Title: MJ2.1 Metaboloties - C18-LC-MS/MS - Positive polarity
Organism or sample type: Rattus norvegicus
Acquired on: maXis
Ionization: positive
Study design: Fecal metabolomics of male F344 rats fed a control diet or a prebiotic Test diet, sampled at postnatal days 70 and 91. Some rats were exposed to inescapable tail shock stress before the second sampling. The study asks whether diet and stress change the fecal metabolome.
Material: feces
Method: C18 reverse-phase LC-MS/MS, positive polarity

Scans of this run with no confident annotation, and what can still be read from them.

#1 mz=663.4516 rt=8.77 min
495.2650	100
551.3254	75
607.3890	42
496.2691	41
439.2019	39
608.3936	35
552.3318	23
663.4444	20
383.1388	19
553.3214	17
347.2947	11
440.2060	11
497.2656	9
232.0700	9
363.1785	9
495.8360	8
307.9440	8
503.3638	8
[M+H]+ of C42H63O4P, probably Tris(2,4-di-tert-butylphenyl)phosphate, CC(C)(C)c1ccc(OP(=O)(Oc2ccc(C(C)(C)C)cc2C(C)(C)C)Oc2ccc(C(C)(C)C)cc2C(C)(C)C)c(C(C)(C)C)c1.

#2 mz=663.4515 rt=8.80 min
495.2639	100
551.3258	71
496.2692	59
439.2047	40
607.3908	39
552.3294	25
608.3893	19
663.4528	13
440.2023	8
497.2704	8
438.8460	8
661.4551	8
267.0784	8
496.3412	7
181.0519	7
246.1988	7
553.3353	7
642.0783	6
[M+H]+ of C42H63O4P, probably Tris(2,4-di-tert-butylphenyl)phosphate, CC(C)(C)c1ccc(OP(=O)(Oc2ccc(C(C)(C)C)cc2C(C)(C)C)Oc2ccc(C(C)(C)C)cc2C(C)(C)C)c(C(C)(C)C)c1. Likely class: Organic phosphoric acids and derivatives.
Ranked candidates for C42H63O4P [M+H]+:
Tris(2,4-di-tert-butylphenyl)phosphate, CC(C)(C)c1ccc(OP(=O)(Oc2ccc(C(C)(C)C)cc2C(C)(C)C)Oc2ccc(C(C)(C)C)cc2C(C)(C)C)c(C(C)(C)C)c1 (80%)
something else (20%)
Peak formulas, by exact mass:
663.4528: C42H64O4P+ precursor
607.3908: C38H56O4P+ loss of C4H8
551.3258: C34H48O4P+
495.2639: C30H40O4P+
439.2047: C26H32O4P+
267.0784: C13H16O4P+

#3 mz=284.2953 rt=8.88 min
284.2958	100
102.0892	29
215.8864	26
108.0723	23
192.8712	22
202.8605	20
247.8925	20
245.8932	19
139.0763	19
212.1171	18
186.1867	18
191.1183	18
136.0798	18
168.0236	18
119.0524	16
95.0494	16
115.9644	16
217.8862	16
Tentative composition C18H38NO+. This scan alone may not settle the call. Much of the strong signal is not assigned to this ion.

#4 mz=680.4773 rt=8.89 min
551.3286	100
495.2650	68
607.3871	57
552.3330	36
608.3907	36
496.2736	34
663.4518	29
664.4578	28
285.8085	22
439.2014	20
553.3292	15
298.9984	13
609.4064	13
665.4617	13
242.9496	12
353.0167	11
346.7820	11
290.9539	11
[M+NH4]+ of C42H63O4P, probably Tris(2,4-di-tert-butylphenyl)phosphate, CC(C)(C)c1ccc(OP(=O)(Oc2ccc(C(C)(C)C)cc2C(C)(C)C)Oc2ccc(C(C)(C)C)cc2C(C)(C)C)c(C(C)(C)C)c1. Likely class: Organic phosphoric acids and derivatives.
Ranked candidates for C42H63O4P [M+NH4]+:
Tris(2,4-di-tert-butylphenyl)phosphate, CC(C)(C)c1ccc(OP(=O)(Oc2ccc(C(C)(C)C)cc2C(C)(C)C)Oc2ccc(C(C)(C)C)cc2C(C)(C)C)c(C(C)(C)C)c1 (75%)
something else (25%)
Peak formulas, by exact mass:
663.4518: C42H64O4P+ loss of NH3
609.4064: C38H58O4P+ loss of C4H9N
553.3292: C33H48NO4P+•
551.3286: C34H48O4P+
496.2736: C30H41O4P+•
495.2650: C30H40O4P+
439.2014: C26H32O4P+

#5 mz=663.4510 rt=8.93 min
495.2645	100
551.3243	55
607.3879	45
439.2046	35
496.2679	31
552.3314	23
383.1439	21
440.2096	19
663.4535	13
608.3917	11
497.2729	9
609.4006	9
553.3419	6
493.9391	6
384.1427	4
Tentative composition C42H64O4P+. Another ion of the same compound would help confirm this.

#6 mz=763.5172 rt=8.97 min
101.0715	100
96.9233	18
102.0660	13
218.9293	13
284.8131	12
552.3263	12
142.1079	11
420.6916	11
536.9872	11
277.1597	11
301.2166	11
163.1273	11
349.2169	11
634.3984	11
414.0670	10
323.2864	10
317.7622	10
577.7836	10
Small ions: 142.1079 C5H12N5+, 102.0660 C3H8N3O+, 101.0715 C4H9N2O+.

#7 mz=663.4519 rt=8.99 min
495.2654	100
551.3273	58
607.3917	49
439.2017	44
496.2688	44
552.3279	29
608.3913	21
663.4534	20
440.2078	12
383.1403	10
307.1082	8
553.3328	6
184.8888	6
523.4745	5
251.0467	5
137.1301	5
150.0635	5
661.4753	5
[M+H]+ of C42H63O4P, probably Tris(2,4-di-tert-butylphenyl)phosphate, CC(C)(C)c1ccc(OP(=O)(Oc2ccc(C(C)(C)C)cc2C(C)(C)C)Oc2ccc(C(C)(C)C)cc2C(C)(C)C)c(C(C)(C)C)c1. Likely class: Organic phosphoric acids and derivatives.
Ranked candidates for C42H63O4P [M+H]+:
Tris(2,4-di-tert-butylphenyl)phosphate, CC(C)(C)c1ccc(OP(=O)(Oc2ccc(C(C)(C)C)cc2C(C)(C)C)Oc2ccc(C(C)(C)C)cc2C(C)(C)C)c(C(C)(C)C)c1 (81%)
something else (19%)
Peak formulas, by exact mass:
663.4534: C42H64O4P+ precursor
607.3917: C38H56O4P+ loss of C4H8
551.3273: C34H48O4P+
495.2654: C30H40O4P+
439.2017: C26H32O4P+
383.1403: C22H24O4P+
307.1082: C16H20O4P+
251.0467: C12H12O4P+

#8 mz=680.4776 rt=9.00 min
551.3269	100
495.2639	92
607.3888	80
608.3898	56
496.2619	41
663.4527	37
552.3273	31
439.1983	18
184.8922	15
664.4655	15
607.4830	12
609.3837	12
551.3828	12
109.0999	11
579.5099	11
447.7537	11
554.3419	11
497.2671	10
Tentative composition C42H67NO4P+. Likely class: Organic phosphoric acids and derivatives.
Peak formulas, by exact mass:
663.4527: C42H64O4P+ loss of NH3
607.3888: C38H56O4P+ loss of C4H11N
554.3419: C33H49NO4P+
551.3269: C34H48O4P+
496.2619: C29H39NO4P+
495.2639: C30H40O4P+

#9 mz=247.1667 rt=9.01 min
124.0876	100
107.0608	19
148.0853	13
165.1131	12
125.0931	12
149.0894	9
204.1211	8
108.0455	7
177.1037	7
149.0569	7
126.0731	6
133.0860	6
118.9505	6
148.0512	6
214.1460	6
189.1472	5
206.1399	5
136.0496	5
The ion is C12H19N6+. This scan alone may not settle the call.
Peak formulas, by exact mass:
206.1399: C10H16N5+ loss of C2H3N
165.1131: C8H13N4+ loss of C4H6N2
124.0876: C6H10N3+
107.0608: C6H7N2+

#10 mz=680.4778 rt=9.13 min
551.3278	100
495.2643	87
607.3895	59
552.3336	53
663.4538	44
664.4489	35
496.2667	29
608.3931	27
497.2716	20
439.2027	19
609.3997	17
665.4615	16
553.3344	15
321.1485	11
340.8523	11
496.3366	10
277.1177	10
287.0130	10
Tentative composition C42H67NO4P+. Likely class: Organic phosphoric acids and derivatives.
Peak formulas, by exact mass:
664.4489: C41H63NO4P+ loss of CH4
663.4538: C42H64O4P+ loss of NH3
607.3895: C38H56O4P+ loss of C4H11N
552.3336: C34H49O4P+•
551.3278: C34H48O4P+
495.2643: C30H40O4P+
439.2027: C26H32O4P+

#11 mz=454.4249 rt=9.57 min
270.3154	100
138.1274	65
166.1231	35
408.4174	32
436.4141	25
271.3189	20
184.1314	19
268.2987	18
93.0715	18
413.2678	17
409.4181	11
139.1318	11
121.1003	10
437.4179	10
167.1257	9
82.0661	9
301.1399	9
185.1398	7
[M+H]+ of C28H55NO3; a weak lead is 10-(octadecylamino)-10-oxodecanoic acid, CCCCCCCCCCCCCCCCCCNC(=O)CCCCCCCCC(=O)O or something close to it. This scan alone may not settle the call.
Ranked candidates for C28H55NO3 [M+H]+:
10-(octadecylamino)-10-oxodecanoic acid, CCCCCCCCCCCCCCCCCCNC(=O)CCCCCCCCC(=O)O (66%)
something else (34%)
Peak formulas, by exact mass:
436.4141: C28H54NO2+ loss of H2O
270.3154: C18H40N+
268.2987: C18H38N+
166.1231: C10H16NO+
138.1274: C9H16N+
121.1003: C9H13+
82.0661: C5H8N+

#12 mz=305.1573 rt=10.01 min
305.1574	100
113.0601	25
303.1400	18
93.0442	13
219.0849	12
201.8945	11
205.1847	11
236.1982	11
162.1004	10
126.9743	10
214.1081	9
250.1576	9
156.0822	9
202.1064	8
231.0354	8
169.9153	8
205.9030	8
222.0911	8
Small ions: 113.0601 C6H9O2+, 93.0442 C5H5N2+.

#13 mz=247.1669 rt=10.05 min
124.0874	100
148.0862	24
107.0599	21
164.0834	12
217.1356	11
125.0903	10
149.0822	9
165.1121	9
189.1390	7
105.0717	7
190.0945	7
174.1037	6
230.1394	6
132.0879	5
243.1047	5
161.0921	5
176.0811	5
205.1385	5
Tentative composition C12H19N6+. This scan alone may not settle the call.
Peak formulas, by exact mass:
230.1394: C12H16N5+ loss of NH3
149.0822: C7H9N4+ loss of C5H10N2
148.0862: C8H10N3+ loss of C4H9N3
124.0874: C6H10N3+
107.0599: C6H7N2+

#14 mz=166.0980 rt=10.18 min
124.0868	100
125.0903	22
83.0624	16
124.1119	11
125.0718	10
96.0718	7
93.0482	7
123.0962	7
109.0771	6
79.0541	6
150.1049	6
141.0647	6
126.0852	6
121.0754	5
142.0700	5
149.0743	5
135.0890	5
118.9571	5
Tentative composition C8H12N3O+. This scan alone may not settle the call.
Peak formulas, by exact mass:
125.0718: C6H9N2O+ loss of C2H3N
124.0868: C6H10N3+ loss of C2H2O
121.0754: C7H9N2+ loss of CH3NO
79.0541: C6H7+ loss of C2H5N3O

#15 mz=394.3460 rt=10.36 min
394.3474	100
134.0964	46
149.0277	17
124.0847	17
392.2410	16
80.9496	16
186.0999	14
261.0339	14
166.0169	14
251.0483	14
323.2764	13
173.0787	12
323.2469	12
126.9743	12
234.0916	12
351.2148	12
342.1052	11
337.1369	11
The ion is C28H44N+. This scan alone may not settle the call. Much of the strong signal is not assigned to this ion.

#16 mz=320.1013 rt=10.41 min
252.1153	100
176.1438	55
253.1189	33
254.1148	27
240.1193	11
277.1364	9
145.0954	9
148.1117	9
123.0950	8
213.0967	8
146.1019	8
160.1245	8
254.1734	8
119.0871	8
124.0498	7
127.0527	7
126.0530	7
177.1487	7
Small ions: 124.0498 C5H6N3O+.

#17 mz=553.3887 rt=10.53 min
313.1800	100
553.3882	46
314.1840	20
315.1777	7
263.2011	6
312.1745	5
Tentative composition C30H58NaO5S+.
Ranked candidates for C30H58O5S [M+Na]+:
Didodecyl 3,3'-sulphinylbispropionate, CCCCCCCCCCCCOC(=O)CC[S+]([O-])CCC(=O)OCCCCCCCCCCCC (37%)
something else (63%)
Peak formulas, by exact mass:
553.3882: C30H58NaO5S+ precursor
313.1800: C15H30NaO3S+
263.2011: C17H27O2+

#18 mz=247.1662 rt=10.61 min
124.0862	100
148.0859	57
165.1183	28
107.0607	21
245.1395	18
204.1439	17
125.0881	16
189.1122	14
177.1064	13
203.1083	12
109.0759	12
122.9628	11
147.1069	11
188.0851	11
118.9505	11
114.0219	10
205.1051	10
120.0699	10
Tentative composition C12H19N6+. This scan alone may not settle the call.

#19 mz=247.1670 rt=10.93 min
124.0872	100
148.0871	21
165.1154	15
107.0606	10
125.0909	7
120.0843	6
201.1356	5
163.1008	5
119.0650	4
The ion is C12H19N6+. This scan alone may not settle the call.
Peak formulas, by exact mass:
148.0871: C8H10N3+ loss of C4H9N3
124.0872: C6H10N3+
107.0606: C6H7N2+

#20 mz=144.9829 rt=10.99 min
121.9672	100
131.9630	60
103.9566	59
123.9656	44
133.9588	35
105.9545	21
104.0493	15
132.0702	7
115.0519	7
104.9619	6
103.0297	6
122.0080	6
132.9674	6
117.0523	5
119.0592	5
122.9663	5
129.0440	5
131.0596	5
Likely inorganic or metal-containing ion.
